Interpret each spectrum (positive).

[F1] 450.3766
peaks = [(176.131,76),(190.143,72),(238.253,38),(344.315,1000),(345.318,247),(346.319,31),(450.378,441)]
Tentatively CCCCCCCCCCCCN(CCOCCOCCO)CCOCCOCCO or a related isomer (C24H51NO6, [M+H]+). Estimated probability 0.68. Retention time: 5.0 min.
Candidates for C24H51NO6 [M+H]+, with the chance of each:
0.68 CCCCCCCCCCCCN(CCOCCOCCO)CCOCCOCCO
0.32 other
Peaks:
450.378 = C24H52NO6+ (precursor)
344.315 = C20H42NO3+ loss of C4H10O3
190.143 = C9H20NO3+

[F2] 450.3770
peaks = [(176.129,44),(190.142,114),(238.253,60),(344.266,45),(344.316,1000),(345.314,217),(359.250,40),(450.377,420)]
Ion C24H52NO6+, likely [M+H]+ of C24H51NO6; structure open. This scan alone may not settle the call. Estimated probability 0.80. Retention time: 5.0 min.
Candidates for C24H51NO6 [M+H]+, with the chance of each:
0.12 CCCCCCCCCCCCN(CCOCCO)CCOCCOCCOCCO (in silico)
0.05 CCCCCCCCCCCCN(CCOCCOCCO)CCOCCOCCO
0.83 other
Peaks:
450.377 = C24H52NO6+ (precursor)
344.316 = C20H42NO3+ loss of C4H10O3
238.253 = C16H32N+
176.129 = C8H18NO3+

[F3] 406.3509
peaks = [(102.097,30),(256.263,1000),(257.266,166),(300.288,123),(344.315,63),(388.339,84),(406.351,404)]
Ion C22H48NO5+, likely [M+H]+ of C22H47NO5; structure open. This scan alone may not settle the call. Estimated probability 0.78. Retention time: 5.0 min.
Candidates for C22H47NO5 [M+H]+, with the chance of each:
0.35 CCCCCCCCCCCCN(CCOCCO)CCOCCOCCO
0.65 other
Peaks:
406.351 = C22H48NO5+ (precursor)
344.315 = C20H42NO3+ loss of C2H6O2
256.263 = C16H34NO+ loss of C6H14O4

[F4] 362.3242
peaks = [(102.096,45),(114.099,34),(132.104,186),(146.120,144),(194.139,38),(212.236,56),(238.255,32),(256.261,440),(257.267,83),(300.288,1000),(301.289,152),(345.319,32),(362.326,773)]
Ion formula probably C20H44NO4+. This scan alone may not settle the call. Estimated probability 0.78. Retention time: 5.1 min.
Peaks:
362.326 = C20H44NO4+ (precursor)
300.288 = C18H38NO2+ loss of C2H6O2
212.236 = C14H30N+ loss of C6H14O4

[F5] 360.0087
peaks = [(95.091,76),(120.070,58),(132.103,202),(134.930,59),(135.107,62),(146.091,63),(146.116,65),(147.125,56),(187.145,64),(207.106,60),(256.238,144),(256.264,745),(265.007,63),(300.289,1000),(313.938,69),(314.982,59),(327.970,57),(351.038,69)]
Low-mass fragments fit 147.125 C5H15N4O+, 146.091 C5H12N3O2+, 132.103 C6H14NO2+. Retention time: 5.1 min.

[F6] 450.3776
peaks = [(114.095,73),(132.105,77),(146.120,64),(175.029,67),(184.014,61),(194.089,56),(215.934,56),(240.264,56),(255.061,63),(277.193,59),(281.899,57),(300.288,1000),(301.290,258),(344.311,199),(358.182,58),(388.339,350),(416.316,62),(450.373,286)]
Ion formula probably C24H52NO6+. This scan alone may not settle the call. Retention time: 5.1 min.

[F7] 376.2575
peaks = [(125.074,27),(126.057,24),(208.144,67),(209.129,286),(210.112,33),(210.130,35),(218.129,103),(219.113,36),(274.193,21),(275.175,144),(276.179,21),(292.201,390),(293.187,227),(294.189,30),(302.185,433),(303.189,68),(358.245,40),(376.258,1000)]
Likely CC(C)(C)C(=O)Nc1cc(NC(=O)C(C)(C)C)cc(NC(=O)C(C)(C)C)c1 (C21H33N3O3, [M+H]+). Likely class: Benzene and substituted derivatives. Estimated probability 0.71. Retention time: 5.2 min.
Candidates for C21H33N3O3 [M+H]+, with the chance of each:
0.71 CC(C)(C)C(=O)Nc1cc(NC(=O)C(C)(C)C)cc(NC(=O)C(C)(C)C)c1
0.29 other
Peaks:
376.258 = C21H34N3O3+ (precursor)
302.185 = C17H24N3O2+ loss of C4H10O
293.187 = C16H25N2O3+ loss of C5H9N
292.201 = C16H26N3O2+ (piece *Nc1cc(NC(=O)C(C)(C)C)cc(NC(=O)C(C)(C)C)c1)
275.175 = C16H23N2O2+ (piece *c1cc(NC(=O)C(C)(C)C)cc(NC(=O)C(C)(C)C)c1)
274.193 = C16H24N3O+ loss of C5H10O2
219.113 = C12H15N2O2+ loss of C9H19NO
218.129 = C12H16N3O+ loss of C9H18O2
210.112 = C11H16NO3+ loss of C10H18N2
209.129 = C11H17N2O2+ loss of C10H17NO
208.144 = C11H18N3O+ loss of C10H16O2
126.057 = C6H8NO2+

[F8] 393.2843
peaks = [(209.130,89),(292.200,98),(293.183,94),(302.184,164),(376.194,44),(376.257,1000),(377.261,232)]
Tentatively CC(C)(C)C(=O)Nc1cc(NC(=O)C(C)(C)C)cc(NC(=O)C(C)(C)C)c1 (C21H33N3O3, [M+NH4]+). Likely class: Benzene and substituted derivatives. Estimated probability 0.67. Retention time: 5.2 min.
Candidates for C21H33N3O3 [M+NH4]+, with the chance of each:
0.67 CC(C)(C)C(=O)Nc1cc(NC(=O)C(C)(C)C)cc(NC(=O)C(C)(C)C)c1
0.05 N-[3,5-bis(2-methylbutanoylamino)phenyl]-2-methylbutanamide, CCC(C)C(=O)Nc1cc(NC(=O)C(C)CC)cc(NC(=O)C(C)CC)c1
0.28 other
Peaks:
376.257 = C21H34N3O3+ loss of NH3
292.200 = C16H26N3O2+ loss of C5H11NO
209.130 = C11H17N2O2+ loss of C10H20N2O

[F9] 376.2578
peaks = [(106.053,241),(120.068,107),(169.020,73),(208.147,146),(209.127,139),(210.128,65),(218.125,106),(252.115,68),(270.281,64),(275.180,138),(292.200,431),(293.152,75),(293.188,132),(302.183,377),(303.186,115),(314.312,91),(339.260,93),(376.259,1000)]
Ion formula probably C21H34N3O3+. Retention time: 5.3 min.

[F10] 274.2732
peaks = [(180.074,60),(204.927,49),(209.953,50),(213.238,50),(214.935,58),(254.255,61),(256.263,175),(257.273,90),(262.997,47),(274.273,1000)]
Ion formula probably C16H36NO2+. Retention time: 5.4 min.

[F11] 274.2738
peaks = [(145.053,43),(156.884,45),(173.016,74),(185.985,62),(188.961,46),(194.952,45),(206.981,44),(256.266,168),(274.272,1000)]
Ion formula probably C16H36NO2+. Retention time: 5.5 min.

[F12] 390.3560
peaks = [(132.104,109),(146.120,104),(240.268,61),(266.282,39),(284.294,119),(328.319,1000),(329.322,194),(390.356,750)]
Likely CCCCCCCCCCCCCCN(CCOCCO)CCOCCO or a close isomer (C22H47NO4, [M+H]+). Estimated probability 0.73. Retention time: 5.6 min.
Candidates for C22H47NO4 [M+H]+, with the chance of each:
0.73 CCCCCCCCCCCCCCN(CCOCCO)CCOCCO
0.27 other
Peaks:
390.356 = C22H48NO4+ (precursor)
328.319 = C20H42NO2+ loss of C2H6O2
284.294 = C18H38NO+ loss of C4H10O3
240.268 = C16H34N+ loss of C6H14O4

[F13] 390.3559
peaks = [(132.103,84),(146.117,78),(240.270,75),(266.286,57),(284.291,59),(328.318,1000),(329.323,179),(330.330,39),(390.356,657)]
Ion formula C22H48NO4+; adduct and structure open. This scan alone may not settle the call. Retention time: 5.6 min.

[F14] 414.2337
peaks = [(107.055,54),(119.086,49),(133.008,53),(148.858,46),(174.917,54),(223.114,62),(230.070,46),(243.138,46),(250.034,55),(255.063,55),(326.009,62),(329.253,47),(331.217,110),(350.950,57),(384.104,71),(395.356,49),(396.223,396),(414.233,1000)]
Tentative formulas, best first: C24H30F2N3O+, score 0.86. The first would be C24H29F2N3O as [M+H]+. Assuming C24H30F2N3O+: peaks explained: 396.223 C24H28F2N3+, 255.063 C16H9F2O+, 223.114 C16H15O+. Losses from the precursor: H2O to 396.223. Retention time: 5.8 min.

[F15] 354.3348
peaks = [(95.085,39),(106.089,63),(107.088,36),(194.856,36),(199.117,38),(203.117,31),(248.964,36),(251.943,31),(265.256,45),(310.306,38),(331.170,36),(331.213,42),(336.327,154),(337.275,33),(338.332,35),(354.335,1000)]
Ion formula probably C22H44NO2+. This scan alone may not settle the call. Retention time: 5.9 min.

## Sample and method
Species: Bacillus subtilis
MS platform: maXis
Run details: genotype: morphotype T; strain: EA-CB0015
Title: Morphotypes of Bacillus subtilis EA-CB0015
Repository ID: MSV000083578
